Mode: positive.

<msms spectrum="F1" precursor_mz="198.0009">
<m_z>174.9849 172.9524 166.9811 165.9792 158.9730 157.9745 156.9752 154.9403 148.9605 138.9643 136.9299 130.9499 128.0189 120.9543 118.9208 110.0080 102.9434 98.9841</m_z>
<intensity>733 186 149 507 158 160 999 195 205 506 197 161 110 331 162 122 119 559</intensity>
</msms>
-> Reads as inorganic or metal-containing ion. RT = 0.2 min

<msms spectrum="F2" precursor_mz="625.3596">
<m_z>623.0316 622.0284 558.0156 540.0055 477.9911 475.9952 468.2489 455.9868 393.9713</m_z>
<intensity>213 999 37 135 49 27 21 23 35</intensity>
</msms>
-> Ion formula C34H49N4O7+; adduct and structure open. This scan alone may not settle the call. Much of the strong signal is not assigned to this ion. RT = 4.1 min

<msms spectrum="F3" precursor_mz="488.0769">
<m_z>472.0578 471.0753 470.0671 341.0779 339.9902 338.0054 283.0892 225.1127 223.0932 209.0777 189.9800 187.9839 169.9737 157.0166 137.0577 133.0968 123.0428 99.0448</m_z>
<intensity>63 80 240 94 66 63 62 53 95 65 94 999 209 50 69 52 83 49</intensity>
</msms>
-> Reads as inorganic or metal-containing ion. RT = 4.9 min

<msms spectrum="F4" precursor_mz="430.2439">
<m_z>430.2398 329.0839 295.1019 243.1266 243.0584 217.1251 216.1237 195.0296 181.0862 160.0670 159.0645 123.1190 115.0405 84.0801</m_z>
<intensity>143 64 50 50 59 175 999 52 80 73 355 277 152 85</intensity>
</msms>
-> [M+H]+ of C21H35NO8, probably COC(=O)CCC(=O)OCCN1C(C)(C)CC(OC(=O)CCC(=O)OC)CC1(C)C. RT = 3.5 min.
Candidates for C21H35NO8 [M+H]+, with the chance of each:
  COC(=O)CCC(=O)OCCN1C(C)(C)CC(OC(=O)CCC(=O)OC)CC1(C)C, p=0.76
  not listed, p=0.24
Peaks:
  84.0801 C5H10N+ tetrahydropyridinium (piperidine type)
  159.0645 C7H11O4+
  195.0296 C9H7O5+
  216.1237 C10H18NO4+
  430.2398 C21H36NO8+ precursor

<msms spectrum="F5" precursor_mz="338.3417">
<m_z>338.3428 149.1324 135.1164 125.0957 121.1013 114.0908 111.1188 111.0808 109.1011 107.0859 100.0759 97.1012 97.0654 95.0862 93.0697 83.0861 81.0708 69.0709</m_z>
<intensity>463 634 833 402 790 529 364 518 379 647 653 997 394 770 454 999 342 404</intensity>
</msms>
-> C22H44NO+; most likely C22H43NO as [M+H]+. No structure assigned. RT = 9.5 min.
Peaks:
  69.0709 C5H9+
  81.0708 C6H9+
  83.0861 C6H11+
  93.0697 C7H9+
  95.0862 C7H11+
  97.0654 C6H9O+
  97.1012 C7H13+
  100.0759 C5H10NO+
  107.0859 C8H11+
  109.1011 C8H13+
  111.0808 C7H11O+
  114.0908 C6H12NO+
  121.1013 C9H13+
  125.0957 C8H13O+
  135.1164 C10H15+
  149.1324 C11H17+ (C11H27NO lost)
  338.3428 C22H44NO+ precursor

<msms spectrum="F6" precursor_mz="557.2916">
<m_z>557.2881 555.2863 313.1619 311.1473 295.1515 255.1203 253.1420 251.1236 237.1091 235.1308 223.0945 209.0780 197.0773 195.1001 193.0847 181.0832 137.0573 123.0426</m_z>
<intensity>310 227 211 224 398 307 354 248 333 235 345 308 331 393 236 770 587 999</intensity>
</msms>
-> Tentative formulas, best first: C26H46NaO11+ (96% of fragment height). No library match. RT = 9.6 min

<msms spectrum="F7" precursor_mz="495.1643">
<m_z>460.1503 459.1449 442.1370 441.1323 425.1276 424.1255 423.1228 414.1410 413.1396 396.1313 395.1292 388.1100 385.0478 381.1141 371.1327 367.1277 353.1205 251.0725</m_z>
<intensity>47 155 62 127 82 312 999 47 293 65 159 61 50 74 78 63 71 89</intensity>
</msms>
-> Tentative composition C27H27O9+. RT = 3.9 min.
Peaks:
  251.0725 C16H11O3+
  353.1205 C17H21O8+ (C10H6O lost)
  381.1141 C25H17O4+ (C2H10O5 lost)
  395.1292 C26H19O4+ (CH8O5 lost)
  413.1396 C26H21O5+ (CH6O4 lost)
  423.1228 C27H19O5+ (H8O4 lost)
  441.1323 C27H21O6+ (3 H2O lost)
  459.1449 C27H23O7+ (2 H2O lost)

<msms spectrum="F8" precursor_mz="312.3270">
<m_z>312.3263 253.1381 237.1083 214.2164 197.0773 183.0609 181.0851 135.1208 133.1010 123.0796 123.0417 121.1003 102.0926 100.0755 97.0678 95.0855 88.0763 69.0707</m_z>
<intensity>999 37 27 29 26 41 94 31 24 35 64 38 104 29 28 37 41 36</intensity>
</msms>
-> Tentative composition C20H42NO+. This scan alone may not settle the call. RT = 9.0 min

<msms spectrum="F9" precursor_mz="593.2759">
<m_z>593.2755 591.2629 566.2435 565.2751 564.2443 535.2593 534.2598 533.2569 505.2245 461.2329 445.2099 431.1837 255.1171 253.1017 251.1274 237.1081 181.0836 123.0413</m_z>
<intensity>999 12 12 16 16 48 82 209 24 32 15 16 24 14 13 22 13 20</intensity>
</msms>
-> Tentative composition C35H37N4O5+. RT = 8.1 min.
Peaks:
  253.1017 C20H13+
  445.2099 C27H29N2O4+ (C8H8N2O lost)
  505.2245 C31H29N4O3+ (C4H8O2 lost)
  533.2569 C33H33N4O3+ (C2H4O2 lost)
  593.2755 C35H37N4O5+ precursor

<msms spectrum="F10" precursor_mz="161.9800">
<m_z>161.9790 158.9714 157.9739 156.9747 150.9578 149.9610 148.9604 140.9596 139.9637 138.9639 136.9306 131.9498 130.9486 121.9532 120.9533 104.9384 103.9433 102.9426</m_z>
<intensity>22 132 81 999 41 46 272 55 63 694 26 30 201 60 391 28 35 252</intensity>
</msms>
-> Reads as inorganic or metal-containing ion. RT = 0.3 min

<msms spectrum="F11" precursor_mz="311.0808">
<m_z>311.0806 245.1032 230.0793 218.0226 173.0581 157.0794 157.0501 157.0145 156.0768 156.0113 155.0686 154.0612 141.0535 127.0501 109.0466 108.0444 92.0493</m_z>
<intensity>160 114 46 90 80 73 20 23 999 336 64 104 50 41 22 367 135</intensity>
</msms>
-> [M+H]+ of C12H14N4O4S, probably Sulfadimethoxine, COc1cc(NS(=O)(=O)c2ccc(N)cc2)nc(OC)n1. RT = 3.8 min.
Candidates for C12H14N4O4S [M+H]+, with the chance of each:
  Sulfadimethoxine, COc1cc(NS(=O)(=O)c2ccc(N)cc2)nc(OC)n1, p=0.79
  sulphamoprine, COc1cc(OC)nc(NS(=O)(=O)c2ccc(N)cc2)n1, p=0.09
  Sulfadoxine, COc1ncnc(NS(=O)(=O)c2ccc(N)cc2)c1OC, p=0.05
  not listed, p=0.07
Peaks:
  92.0493 C6H6N+
  108.0444 C6H6NO+
  127.0501 C5H7N2O2+ (C7H8N2O2S lost)
  154.0612 C6H8N3O2+ (C6H7NO2S lost)
  156.0113 C6H6NO2S+ (C6H9N3O2 lost)
  156.0768 C6H10N3O2+ (C6H5NO2S lost)
  218.0226 C6H8N3O4S+ (C6H7N lost)
  245.1032 C12H13N4O2+ (H2O2S lost)
  311.0806 C12H15N4O4S+ precursor

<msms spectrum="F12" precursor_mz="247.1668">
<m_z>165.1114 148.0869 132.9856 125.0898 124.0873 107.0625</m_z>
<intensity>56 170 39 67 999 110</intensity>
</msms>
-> Tentative composition C12H19N6+. RT = 9.1 min.
Peaks:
  124.0873 C6H10N3+ (C6H9N3 lost)
  148.0869 C8H10N3+ (C4H9N3 lost)

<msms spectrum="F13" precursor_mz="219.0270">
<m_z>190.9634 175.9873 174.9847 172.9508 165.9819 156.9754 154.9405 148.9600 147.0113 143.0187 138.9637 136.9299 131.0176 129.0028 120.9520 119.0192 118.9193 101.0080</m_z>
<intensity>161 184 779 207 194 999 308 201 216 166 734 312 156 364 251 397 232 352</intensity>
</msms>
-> Reads as inorganic or metal-containing ion. RT = 0.2 min

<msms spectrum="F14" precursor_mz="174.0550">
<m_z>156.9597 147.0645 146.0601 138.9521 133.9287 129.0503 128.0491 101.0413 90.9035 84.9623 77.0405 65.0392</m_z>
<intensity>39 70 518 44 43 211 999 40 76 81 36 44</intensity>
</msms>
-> Tentatively 2-quinolinecarboxylic acid, O=C(O)c1ccc2ccccc2n1 (C10H7NO2, [M+H]+). RT = 1.3 min.
Candidates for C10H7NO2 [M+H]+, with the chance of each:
  2-quinolinecarboxylic acid, O=C(O)c1ccc2ccccc2n1, p=0.64
  not listed, p=0.36
Peaks:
  65.0392 C5H5+ (C5H3NO2 lost)
  128.0491 C9H6N+ (CH2O2 lost)
  146.0601 C9H8NO+ (CO lost)

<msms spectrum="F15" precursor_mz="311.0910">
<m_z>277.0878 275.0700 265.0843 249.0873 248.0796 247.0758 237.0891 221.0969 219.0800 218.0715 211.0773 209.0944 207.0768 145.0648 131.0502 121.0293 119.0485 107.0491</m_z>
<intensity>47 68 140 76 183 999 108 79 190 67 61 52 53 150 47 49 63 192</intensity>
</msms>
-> C18H15O5+; most likely C18H14O5 as [M+H]+. No structure assigned. RT = 3.5 min.
Peaks:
  107.0491 C7H7O+
  119.0485 C8H7O+ (C10H8O4 lost)
  121.0293 C7H5O2+ (C11H10O3 lost)
  131.0502 C9H7O+ (C9H8O4 lost)
  145.0648 C10H9O+ (C8H6O4 lost)
  219.0800 C16H11O+ (C2H4O4 lost)
  221.0969 C16H13O+ (C2H2O4 lost)
  247.0758 C17H11O2+ (CH2O2 + H2O lost)
  265.0843 C17H13O3+ (CH2O2 lost)
  275.0700 C18H11O3+ (2 H2O lost)

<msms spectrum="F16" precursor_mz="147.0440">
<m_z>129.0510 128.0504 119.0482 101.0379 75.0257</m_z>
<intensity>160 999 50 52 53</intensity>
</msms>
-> Tentative composition C9H7O2+. Another ion of the same compound would help confirm this. Much of the strong signal is not assigned to this ion. RT = 3.0 min

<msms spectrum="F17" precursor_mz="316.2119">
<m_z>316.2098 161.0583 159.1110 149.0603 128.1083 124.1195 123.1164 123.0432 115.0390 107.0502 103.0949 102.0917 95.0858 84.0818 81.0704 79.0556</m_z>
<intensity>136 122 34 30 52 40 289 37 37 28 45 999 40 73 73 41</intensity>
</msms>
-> C16H30NO5+; most likely C16H29NO5 as [M+H]+. No structure assigned. RT = 2.5 min.
Candidates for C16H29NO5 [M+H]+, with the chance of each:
  COC(=O)CCC(=O)OCCN1C(C)(C)CC(O)CC1(C)C, p=0.11
  CC1(C)CC(OC(=O)CCCC(=O)O)CC(C)(C)N1CCO (in silico), p=0.03
  COC(=O)CCC(=O)OC1CC(C)(C)N(CCO)C(C)(C)C1 (in silico), p=0.03
  not listed, p=0.83
Peaks:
  79.0556 C6H7+
  81.0704 C6H9+
  84.0818 C5H10N+
  102.0917 C5H12NO+
  123.1164 C9H15+ (C7H15NO5 lost)
  128.1083 C7H14NO+ (C9H16O4 lost)
  316.2098 C16H30NO5+ precursor

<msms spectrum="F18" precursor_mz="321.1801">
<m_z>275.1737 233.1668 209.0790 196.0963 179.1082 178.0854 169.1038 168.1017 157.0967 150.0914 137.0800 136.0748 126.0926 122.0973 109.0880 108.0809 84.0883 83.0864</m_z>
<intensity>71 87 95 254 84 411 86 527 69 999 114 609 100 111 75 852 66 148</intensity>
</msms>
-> C17H25N2O4+; most likely C17H24N2O4 as [M+H]+. No structure assigned. RT = 4.0 min.
Peaks:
  83.0864 C6H11+
  108.0809 C7H10N+
  122.0973 C8H12N+ (C9H13NO4 lost)
  126.0926 C7H12NO+ (C10H13NO3 lost)
  136.0748 C8H10NO+ (C9H15NO3 lost)
  150.0914 C9H12NO+ (C8H13NO3 lost)
  157.0967 C7H13N2O2+ (C10H12O2 lost)
  168.1017 C9H14NO2+ (C8H11NO2 lost)
  178.0854 C10H12NO2+ (C7H13NO2 lost)
  196.0963 C10H14NO3+ (C7H11NO lost)
  233.1668 C14H21N2O+ (C3H4O3 lost)
  275.1737 C16H23N2O2+ (CH2O2 lost)

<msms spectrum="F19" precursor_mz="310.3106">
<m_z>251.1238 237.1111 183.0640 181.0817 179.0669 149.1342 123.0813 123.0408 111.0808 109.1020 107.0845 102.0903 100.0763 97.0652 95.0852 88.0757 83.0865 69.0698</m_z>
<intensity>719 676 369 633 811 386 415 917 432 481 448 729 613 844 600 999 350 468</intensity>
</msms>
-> Tentative composition C20H40NO+. RT = 9.1 min.
Peaks:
  69.0698 C5H9+
  83.0865 C6H11+
  88.0757 C4H10NO+
  95.0852 C7H11+
  97.0652 C6H9O+
  100.0763 C5H10NO+
  102.0903 C5H12NO+
  107.0845 C8H11+
  109.1020 C8H13+
  111.0808 C7H11O+ (C13H29N lost)
  123.0813 C8H11O+ (C12H29N lost)

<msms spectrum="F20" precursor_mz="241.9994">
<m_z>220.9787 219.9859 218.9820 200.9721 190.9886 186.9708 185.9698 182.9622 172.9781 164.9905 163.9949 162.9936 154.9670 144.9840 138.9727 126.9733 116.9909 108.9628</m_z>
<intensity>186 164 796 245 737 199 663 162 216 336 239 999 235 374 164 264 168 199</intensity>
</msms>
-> Reads as inorganic or metal-containing ion. This scan alone may not settle the call. RT = 0.2 min

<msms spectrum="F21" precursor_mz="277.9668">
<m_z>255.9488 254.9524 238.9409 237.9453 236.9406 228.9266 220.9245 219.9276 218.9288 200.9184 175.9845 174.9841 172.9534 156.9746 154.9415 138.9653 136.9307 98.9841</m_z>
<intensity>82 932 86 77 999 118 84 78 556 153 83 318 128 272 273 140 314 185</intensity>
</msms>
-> Reads as inorganic or metal-containing ion. RT = 0.3 min

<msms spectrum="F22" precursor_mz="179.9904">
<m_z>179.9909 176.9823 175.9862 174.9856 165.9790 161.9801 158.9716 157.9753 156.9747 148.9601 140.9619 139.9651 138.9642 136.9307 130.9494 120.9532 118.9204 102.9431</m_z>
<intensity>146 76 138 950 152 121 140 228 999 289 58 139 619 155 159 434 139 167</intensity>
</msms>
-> Reads as inorganic or metal-containing ion. RT = 0.2 min

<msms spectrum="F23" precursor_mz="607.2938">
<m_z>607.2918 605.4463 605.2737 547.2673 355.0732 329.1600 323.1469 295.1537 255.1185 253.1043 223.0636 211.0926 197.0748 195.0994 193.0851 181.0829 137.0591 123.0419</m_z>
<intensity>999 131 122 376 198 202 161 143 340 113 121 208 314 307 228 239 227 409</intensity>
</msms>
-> Tentative composition C36H39N4O5+. This scan alone may not settle the call. RT = 8.8 min.
Peaks:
  329.1600 C17H21N4O3+
  355.0732 C21H11N2O4+
  547.2673 C34H35N4O3+ (C2H4O2 lost)
  607.2918 C36H39N4O5+ precursor

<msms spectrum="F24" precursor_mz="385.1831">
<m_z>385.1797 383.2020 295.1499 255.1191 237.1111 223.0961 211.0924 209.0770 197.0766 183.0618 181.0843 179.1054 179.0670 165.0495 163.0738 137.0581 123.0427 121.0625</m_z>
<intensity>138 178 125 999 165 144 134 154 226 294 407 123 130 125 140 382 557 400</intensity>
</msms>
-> Tentative composition C17H30NaO8+. RT = 9.3 min

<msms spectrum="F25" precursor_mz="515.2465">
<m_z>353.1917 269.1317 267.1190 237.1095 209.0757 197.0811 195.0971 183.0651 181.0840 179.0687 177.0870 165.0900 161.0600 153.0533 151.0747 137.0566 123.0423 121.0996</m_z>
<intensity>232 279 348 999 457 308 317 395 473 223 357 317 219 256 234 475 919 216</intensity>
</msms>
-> C23H40NaO11+; most likely C23H40O11 as [M+Na]+. No structure assigned. This scan alone may not settle the call. RT = 7.1 min.
Peaks:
  151.0747 C9H11O2+
  153.0533 C6H10NaO3+
  161.0600 C10H9O2+
  353.1917 C17H30NaO6+ (C6H10O5 lost)

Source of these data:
Organism: Ceratotherium simum simum
MS platform: maXis
Preparation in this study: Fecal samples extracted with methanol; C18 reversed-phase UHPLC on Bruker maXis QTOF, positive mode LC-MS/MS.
Material: feces
Extract: methanol
Method: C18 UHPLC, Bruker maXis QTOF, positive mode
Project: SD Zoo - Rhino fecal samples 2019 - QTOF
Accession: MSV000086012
